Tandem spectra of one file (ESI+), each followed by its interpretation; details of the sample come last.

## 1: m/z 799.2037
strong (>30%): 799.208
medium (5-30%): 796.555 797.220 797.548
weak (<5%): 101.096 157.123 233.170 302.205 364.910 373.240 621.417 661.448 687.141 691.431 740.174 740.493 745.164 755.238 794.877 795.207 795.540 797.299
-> Low-mass fragments fit 157.123 C9H17O2+, 101.096 C6H13O+. tR 9.9 min.

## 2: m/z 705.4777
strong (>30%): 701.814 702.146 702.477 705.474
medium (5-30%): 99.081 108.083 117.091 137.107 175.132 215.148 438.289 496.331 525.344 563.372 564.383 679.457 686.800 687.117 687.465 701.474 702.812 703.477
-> Low-mass fragments fit 137.107 C8H13N2+, 117.091 C6H13O2+, 99.081 C6H11O+. tR 9.9 min.

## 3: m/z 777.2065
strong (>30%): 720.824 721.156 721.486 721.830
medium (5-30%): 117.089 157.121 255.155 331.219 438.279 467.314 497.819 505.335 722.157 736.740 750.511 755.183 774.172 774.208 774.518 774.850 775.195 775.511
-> Unknown. tR 9.9 min.

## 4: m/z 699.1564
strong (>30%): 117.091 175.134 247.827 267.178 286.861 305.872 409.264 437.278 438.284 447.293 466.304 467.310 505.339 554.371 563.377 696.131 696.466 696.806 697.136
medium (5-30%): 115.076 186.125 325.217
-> Low-mass fragments fit 117.091 C6H13O2+, 115.076 C6H11O2+. tR 9.9 min.

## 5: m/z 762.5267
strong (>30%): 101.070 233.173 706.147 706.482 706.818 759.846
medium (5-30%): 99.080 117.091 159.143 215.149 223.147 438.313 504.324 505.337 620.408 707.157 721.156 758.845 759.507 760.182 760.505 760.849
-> Tentative composition C40H77NO10P+. This scan alone may not settle the call. Some main peaks are unassigned, so the spectrum may be mixed. tR 10.0 min.

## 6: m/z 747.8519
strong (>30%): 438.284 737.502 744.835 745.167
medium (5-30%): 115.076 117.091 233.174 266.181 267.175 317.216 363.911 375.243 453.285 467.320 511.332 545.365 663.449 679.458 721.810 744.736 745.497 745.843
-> Low-mass fragments fit 117.091 C6H13O2+, 115.076 C6H11O2+. tR 10.0 min.

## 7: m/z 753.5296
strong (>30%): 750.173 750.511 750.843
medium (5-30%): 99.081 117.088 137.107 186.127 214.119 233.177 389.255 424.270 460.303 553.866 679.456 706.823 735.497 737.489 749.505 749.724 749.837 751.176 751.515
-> Low-mass fragments fit 137.107 C8H13N2+, 99.081 C6H11O+. tR 10.0 min.

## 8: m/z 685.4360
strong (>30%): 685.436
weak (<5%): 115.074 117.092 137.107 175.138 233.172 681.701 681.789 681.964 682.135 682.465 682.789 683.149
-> Ion formula C42H63NaO4P+; adduct and structure open. This ion alone may not settle the call. tR 10.0 min.
